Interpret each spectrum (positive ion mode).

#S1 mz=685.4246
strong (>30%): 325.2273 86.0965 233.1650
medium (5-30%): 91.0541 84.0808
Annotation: Low-mass fragments fit 91.0541 C7H7+, 86.0965 C5H12N+, 84.0808 C5H10N+. Candidate ion formulas, none certain: C35H61N2O11+ (score 0.17, explains 85%). Retention 3.2 min.

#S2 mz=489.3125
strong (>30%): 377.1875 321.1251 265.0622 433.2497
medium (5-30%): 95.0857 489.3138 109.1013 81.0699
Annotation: Likely formula C29H45O4P ([M+H]+, ion C29H46O4P+). Estimated probability 0.83. Retention 7.4 min.
Structure candidates for C29H45O4P [M+H]+, most likely first: bis(2,4-ditert-butylphenyl) methyl phosphate, COP(=O)(Oc1ccc(C(C)(C)C)cc1C(C)(C)C)Oc1ccc(C(C)(C)C)cc1C(C)(C)C, p=16% | none of these, p=84%
Peak assignments: 81.0699 = C6H9+ | 95.0857 = C7H11+ | 109.1013 = C8H13+ | 265.0622 = C13H14O4P+ | 321.1251 = C17H22O4P+ | 377.1875 = C21H30O4P+ | 433.2497 = C25H38O4P+ (loss of C4H8) | 489.3138 = C29H46O4P+ (precursor)

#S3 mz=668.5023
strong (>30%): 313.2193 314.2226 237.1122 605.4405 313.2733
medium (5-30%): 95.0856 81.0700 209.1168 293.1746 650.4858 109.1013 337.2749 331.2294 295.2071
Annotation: Low-mass fragments fit 109.1013 C8H13+, 95.0856 C7H11+, 81.0700 C6H9+. Retention 7.6 min.

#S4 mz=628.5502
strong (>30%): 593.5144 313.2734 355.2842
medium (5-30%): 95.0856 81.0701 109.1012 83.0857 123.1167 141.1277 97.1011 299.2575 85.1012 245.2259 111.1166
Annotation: Tentative composition C37H74NO6+. Retention 8.2 min.
Peak assignments: 81.0701 = C6H9+ | 83.0857 = C6H11+ | 85.1012 = C6H13+ | 95.0856 = C7H11+ | 97.1011 = C7H13+ | 109.1012 = C8H13+ | 111.1166 = C8H15+ | 123.1167 = C9H15+ | 141.1277 = C9H17O+ | 245.2259 = C18H29+ | 299.2575 = C18H35O3+ | 313.2734 = C19H37O3+ | 355.2842 = C21H39O4+ | 593.5144 = C37H69O5+ (loss of H2O + NH3)

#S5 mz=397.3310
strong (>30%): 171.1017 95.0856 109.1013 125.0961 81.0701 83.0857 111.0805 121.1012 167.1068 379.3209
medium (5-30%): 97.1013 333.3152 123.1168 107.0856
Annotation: Mass differences fit H2O to 379.3209, CH2O2 + H2O to 333.3152. Low-mass fragments fit 171.1017 C9H15O3+, 125.0961 C8H13O+, 123.1168 C9H15+, 121.1012 C9H13+, 111.0805 C7H11O+, 109.1013 C8H13+, 107.0856 C8H11+, 97.1013 C7H13+, 95.0856 C7H11+, 83.0857 C6H11+, 81.0701 C6H9+. Retention 6.7 min.

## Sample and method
Sample origin: Homo sapiens
Instrument: Q Exactive
Study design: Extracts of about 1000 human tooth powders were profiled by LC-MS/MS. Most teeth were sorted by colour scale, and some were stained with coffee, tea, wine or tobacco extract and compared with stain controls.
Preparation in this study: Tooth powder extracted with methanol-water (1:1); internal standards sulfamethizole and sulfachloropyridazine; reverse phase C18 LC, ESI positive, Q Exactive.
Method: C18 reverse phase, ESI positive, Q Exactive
Clinical group: no disease reported
Material: tooth powder
Extract: methanol-water (1:1)
Study: phase2 1000 teeth
Accession: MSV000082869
